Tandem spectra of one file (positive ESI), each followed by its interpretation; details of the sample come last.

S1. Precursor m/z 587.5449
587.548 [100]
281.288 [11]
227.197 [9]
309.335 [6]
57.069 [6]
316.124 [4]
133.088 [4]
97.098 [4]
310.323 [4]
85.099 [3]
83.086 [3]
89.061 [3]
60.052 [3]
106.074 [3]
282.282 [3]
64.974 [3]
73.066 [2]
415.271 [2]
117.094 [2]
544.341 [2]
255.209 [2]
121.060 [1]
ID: The ion is C36H72N2NaO2+. Another ion of the same compound would help confirm this. RT 314 s.

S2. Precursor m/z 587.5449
587.547 [100] [C36H72N2NaO2+ precursor]
271.308 [12] [C17H39N2+]
71.086 [12] [C5H11+]
309.325 [11] [C20H41N2+]
427.856 [10]
129.985 [8]
251.172 [8] [C12H24N2NaO2+]
281.292 [7] [C18H37N2+]
281.258 [7]
55.056 [6]
255.231 [6] [C16H31O2+]
386.184 [5]
282.285 [5]
85.065 [5] [C5H9O+]
85.099 [5]
311.305 [5] [C19H39N2O+]
310.313 [4] [C20H40NO+]
99.083 [4]
132.091 [4]
149.020 [3]
464.255 [3]
175.148 [3] [C13H19+]
ID: Tentatively N-[2-(hexadecanoylamino)ethyl]octadecanamide, CCCCCCCCCCCCCCCCCC(=O)NCCNC(=O)CCCCCCCCCCCCCCC or a related isomer (C36H72N2O2, [M+Na]+). Another ion of the same compound would help confirm this. Confidence 0.69. RT 315 s.

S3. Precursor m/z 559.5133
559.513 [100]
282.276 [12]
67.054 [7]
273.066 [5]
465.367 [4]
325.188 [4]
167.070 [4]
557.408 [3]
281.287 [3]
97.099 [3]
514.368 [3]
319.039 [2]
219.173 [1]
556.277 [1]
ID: The ion is C34H68N2NaO2+. Another ion of the same compound would help confirm this. RT 322 s.

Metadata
Species named by the depositors: Marine sponges, algae and tunicates
Study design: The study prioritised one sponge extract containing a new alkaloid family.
Extract: n-BuOH partition of EtOH extract
Method: UPLC-QTOF MS/MS, Agilent 6545
Material: marine sponge n-BuOH extract
Project: Marine Specimens Lab
MassIVE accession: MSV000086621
